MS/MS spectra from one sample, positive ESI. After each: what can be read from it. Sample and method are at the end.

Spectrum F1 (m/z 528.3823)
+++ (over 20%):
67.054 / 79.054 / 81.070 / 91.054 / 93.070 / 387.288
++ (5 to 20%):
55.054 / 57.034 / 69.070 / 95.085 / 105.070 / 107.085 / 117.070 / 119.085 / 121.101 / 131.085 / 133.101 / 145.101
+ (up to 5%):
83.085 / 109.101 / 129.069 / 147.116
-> Likely formula C27H50N4O6 ([M+H]+, ion C27H51N4O6+). What was isolated is the M+1 isotope of that ion. RT = 7.5 min

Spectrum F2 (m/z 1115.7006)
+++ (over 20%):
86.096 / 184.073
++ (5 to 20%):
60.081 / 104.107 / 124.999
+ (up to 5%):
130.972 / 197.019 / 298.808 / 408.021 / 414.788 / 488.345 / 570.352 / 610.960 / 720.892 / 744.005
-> Low-mass fragments fit 104.107 C5H14NO+, 86.096 C5H12N+, 60.081 C3H10N+. No confident formula. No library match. RT = 7.5 min

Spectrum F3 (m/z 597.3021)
+++ (over 20%):
67.054 [C5H7+] / 81.070 [C6H9+] / 95.085 [C7H11+] / 337.272 [C21H37O3+]
++ (5 to 20%):
55.054 [C4H7+] / 57.034 [C3H5O+] / 69.070 [C5H9+] / 79.054 [C6H7+] / 83.085 [C6H11+] / 93.070 [C7H9+] / 109.101 [C8H13+]
+ (up to 5%):
86.096 / 97.101 / 98.984 / 104.107 / 119.085 / 121.100 [C9H13+] / 123.116 / 184.072 / 228.223 / 266.068 / 428.936
-> Tentatively the lipid LPI 18:2 (C27H49O12P, [M+H]+). RT = 7.5 min

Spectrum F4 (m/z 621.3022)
+++ (over 20%):
67.054 [C5H7+] / 91.054 [C7H7+] / 361.272 [C23H37O3+]
++ (5 to 20%):
55.054 [C4H7+] / 57.034 [C3H5O+] / 69.070 [C5H9+] / 79.054 [C6H7+] / 81.070 [C6H9+] / 93.070 [C7H9+] / 95.085 [C7H11+] / 98.984 [H4O4P+] / 105.070 [C8H9+] / 107.085 [C8H11+] / 117.069 [C9H9+] / 119.085 [C9H11+] / 121.101 [C9H13+] / 131.085 [C10H11+] / 133.101 [C10H13+] / 269.225 [C20H29+]
+ (up to 5%):
109.101 [C8H13+] / 129.054 [C6H9O3+] / 147.116 [C11H15+]
-> Tentatively the lipid LPI 20:4 (C29H49O12P, [M+H]+). RT = 7.5 min

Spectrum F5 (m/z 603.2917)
+++ (over 20%):
67.054 [C5H7+] / 79.054 [C6H7+] / 81.070 [C6H9+] / 91.054 [C7H7+] / 93.069 [C7H9+] / 95.085 [C7H11+] / 98.984 [H4O4P+] / 105.069 [C8H9+] / 107.085 [C8H11+] / 117.069 [C9H9+] / 119.085 [C9H11+] / 121.101 [C9H13+] / 131.085 [C10H11+] / 133.101 [C10H13+] / 155.010 [C3H8O5P+] / 269.225 [C20H29+] / 287.236 [C20H31O+] / 317.062 [C9H18O10P+] / 361.272 [C23H37O3+] / 603.289 [C29H48O11P+ (precursor)]
++ (5 to 20%):
145.101 [C11H13+] / 203.180
-> Tentative composition C29H48O11P+. RT = 7.5 min

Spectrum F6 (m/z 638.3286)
+++ (over 20%):
67.054 [C5H7+] / 91.054 [C7H7+] / 361.272 [C23H37O3+]
++ (5 to 20%):
55.054 [C4H7+] / 57.034 [C3H5O+] / 69.070 [C5H9+] / 79.054 [C6H7+] / 81.070 [C6H9+] / 93.070 [C7H9+] / 95.085 [C7H11+] / 105.069 [C8H9+] / 107.085 [C8H11+] / 117.070 [C9H9+] / 119.085 [C9H11+] / 133.100 [C10H13+]
+ (up to 5%):
98.984 [H4O4P+] / 121.101 / 129.054 [C6H9O3+] / 131.085 [C10H11+] / 171.116 / 269.226 [C20H29+] / 603.287
-> Tentatively the lipid LPI 20:4 (C29H49O12P, [M+NH4]+). RT = 7.5 min

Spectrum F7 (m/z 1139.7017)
+++ (over 20%):
86.096 [C5H12N+] / 184.073 [C5H15NO4P+]
++ (5 to 20%):
60.081 [C3H10N+] / 124.999 [C2H6O4P+]
+ (up to 5%):
71.073 / 104.107 [C5H14NO+] / 123.908 / 133.913 / 151.904 / 182.036 / 257.247 / 316.166 / 324.263 / 335.822 / 401.062 / 711.070
-> Tentative composition C60H105N2O14P2+. RT = 7.5 min

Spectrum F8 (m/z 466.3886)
+++ (over 20%):
85.028 [C4H5O2+] / 466.386 [C28H52NO4+ (precursor)]
++ (5 to 20%):
60.081 [C3H10N+] / 61.050 / 69.070 [C5H9+] / 75.946 / 95.085 [C7H11+] / 111.007 [C5H3O3+] / 183.999 / 204.957 / 325.271
-> Tentatively the lipid CAR 21:2 (C28H51NO4, [M+H]+). RT = 7.5 min

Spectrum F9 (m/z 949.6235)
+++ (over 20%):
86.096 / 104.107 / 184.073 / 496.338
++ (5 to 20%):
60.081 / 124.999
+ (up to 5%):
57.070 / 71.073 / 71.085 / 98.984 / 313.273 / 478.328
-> Low-mass fragments fit 104.107 C5H14NO+, 86.096 C5H12N+, 60.081 C3H10N+. No confident formula. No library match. RT = 7.5 min

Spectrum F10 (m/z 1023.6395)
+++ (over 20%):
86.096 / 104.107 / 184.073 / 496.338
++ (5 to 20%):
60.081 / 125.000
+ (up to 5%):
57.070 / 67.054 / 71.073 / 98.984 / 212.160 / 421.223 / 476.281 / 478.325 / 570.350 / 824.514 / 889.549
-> Low-mass fragments fit 104.107 C5H14NO+, 86.096 C5H12N+, 60.081 C3H10N+. No confident formula. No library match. RT = 7.6 min

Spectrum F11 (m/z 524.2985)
+++ (over 20%):
60.081 [C3H10N+] / 86.096 [C5H12N+] / 104.107 [C5H14NO+] / 124.999 [C2H6O4P+] / 184.073 [C5H15NO4P+] / 185.076 / 524.298 [C24H47NO9P+ (precursor)]
++ (5 to 20%):
71.073 / 87.099 / 102.091 [C5H12NO+] / 186.077
+ (up to 5%):
57.070 / 58.065 / 71.085 / 98.984 / 105.110 / 126.003 / 127.004 / 163.016 / 216.940 / 223.997 / 282.011
-> Tentatively the lipid PC 16:1;O (C24H46NO9P, [M+H]+). RT = 7.6 min

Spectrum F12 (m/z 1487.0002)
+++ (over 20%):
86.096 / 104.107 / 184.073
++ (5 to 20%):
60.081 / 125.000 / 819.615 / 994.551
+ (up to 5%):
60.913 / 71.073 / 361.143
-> Low-mass fragments fit 104.107 C5H14NO+, 86.096 C5H12N+, 60.081 C3H10N+. No confident formula. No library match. RT = 7.6 min

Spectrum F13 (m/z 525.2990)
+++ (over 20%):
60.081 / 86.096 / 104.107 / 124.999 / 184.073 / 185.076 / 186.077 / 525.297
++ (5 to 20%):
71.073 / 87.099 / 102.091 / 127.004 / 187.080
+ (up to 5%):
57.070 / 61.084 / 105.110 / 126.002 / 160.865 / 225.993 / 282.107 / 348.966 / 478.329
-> Tentatively the lipid PC 16:1;O (C24H46NO9P, [M+H]+). What was isolated is the M+1 isotope of that ion. RT = 7.6 min

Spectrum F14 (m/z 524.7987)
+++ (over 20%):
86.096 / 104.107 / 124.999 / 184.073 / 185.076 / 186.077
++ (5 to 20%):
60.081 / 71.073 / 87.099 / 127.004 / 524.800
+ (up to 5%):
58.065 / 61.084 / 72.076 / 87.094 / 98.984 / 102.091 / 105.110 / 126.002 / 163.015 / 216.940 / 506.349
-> Low-mass fragments fit 104.107 C5H14NO+, 86.096 C5H12N+, 60.081 C3H10N+. No confident formula. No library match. RT = 7.6 min

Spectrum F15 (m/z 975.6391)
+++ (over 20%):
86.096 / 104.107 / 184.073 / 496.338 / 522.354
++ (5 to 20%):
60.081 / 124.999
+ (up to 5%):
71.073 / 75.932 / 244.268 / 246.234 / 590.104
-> Low-mass fragments fit 104.107 C5H14NO+, 86.096 C5H12N+, 60.081 C3H10N+. No confident formula. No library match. RT = 7.6 min

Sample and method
Sample origin: Mus musculus
Instrument: Q Exactive
Project: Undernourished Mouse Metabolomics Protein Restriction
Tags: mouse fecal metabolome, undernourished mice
